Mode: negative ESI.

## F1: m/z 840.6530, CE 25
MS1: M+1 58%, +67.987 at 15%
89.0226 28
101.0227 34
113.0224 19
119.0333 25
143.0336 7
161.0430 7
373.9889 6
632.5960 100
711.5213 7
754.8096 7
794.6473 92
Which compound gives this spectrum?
The ion is C48H90NO10-. Eluted at 736 s.
Peak assignments: 101.0227 C4H5O3- | 119.0333 C4H7O4- | 143.0336 C6H7O4- | 794.6473 C47H88NO8-

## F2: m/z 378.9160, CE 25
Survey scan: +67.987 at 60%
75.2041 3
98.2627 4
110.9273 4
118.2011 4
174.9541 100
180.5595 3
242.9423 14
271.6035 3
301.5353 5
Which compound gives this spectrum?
Likely inorganic or metal-containing ion. A better scan would help confirm this. Eluted at 740 s.

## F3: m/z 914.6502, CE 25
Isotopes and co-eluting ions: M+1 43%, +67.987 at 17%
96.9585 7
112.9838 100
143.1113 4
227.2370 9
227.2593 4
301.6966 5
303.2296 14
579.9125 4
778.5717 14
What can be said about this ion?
Tentative composition C48H93NNaO13-. Another ion of the same compound would help confirm this. Eluted at 741 s.
Peak assignments: 112.9838 C2H2NaO4- | 227.2370 C15H31O-

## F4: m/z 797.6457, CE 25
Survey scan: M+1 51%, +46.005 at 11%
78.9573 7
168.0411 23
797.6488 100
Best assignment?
Likely the lipid SM 41:2;O2 (C46H91N2O6P, [M-H]-). Eluted at 742 s.
Peak assignments: 168.0411 C4H11NO4P- | 797.6488 C46H90N2O6P- (precursor)

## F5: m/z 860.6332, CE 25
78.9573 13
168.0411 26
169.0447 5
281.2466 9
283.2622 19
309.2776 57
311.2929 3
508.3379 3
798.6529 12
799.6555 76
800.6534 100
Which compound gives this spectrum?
Tentative composition C47H91NO10P-. The spectrum may be mixed. Eluted at 743 s.

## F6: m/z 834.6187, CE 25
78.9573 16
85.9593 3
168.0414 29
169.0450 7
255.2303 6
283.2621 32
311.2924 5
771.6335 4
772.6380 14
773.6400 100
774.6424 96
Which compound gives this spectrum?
Tentative composition C45H89NO10P-. The spectrum may be mixed. Eluted at 746 s.

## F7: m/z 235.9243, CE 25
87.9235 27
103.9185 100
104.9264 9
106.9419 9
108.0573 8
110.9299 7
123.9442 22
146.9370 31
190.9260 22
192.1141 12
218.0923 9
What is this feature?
Likely inorganic or metal-containing ion. Eluted at 752 s.

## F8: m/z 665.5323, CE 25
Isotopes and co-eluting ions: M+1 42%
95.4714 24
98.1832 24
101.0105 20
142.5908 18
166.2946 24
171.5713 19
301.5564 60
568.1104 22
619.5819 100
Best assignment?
Tentative composition C40H73O7-. A better scan would help confirm this. Much of the strong signal is not assigned to this ion. Eluted at 752 s.

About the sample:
Mass spectrometer: Thermo Q Exactive Plus Orbitrap
Preparation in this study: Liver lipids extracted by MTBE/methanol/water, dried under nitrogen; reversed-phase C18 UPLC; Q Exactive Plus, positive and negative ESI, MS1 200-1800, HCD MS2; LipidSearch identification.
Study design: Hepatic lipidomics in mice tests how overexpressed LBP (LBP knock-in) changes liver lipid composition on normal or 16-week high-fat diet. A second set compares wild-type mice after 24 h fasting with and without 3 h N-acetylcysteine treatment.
Method: negative mode, reversed phase C18
Run type: pooled QC
Sample: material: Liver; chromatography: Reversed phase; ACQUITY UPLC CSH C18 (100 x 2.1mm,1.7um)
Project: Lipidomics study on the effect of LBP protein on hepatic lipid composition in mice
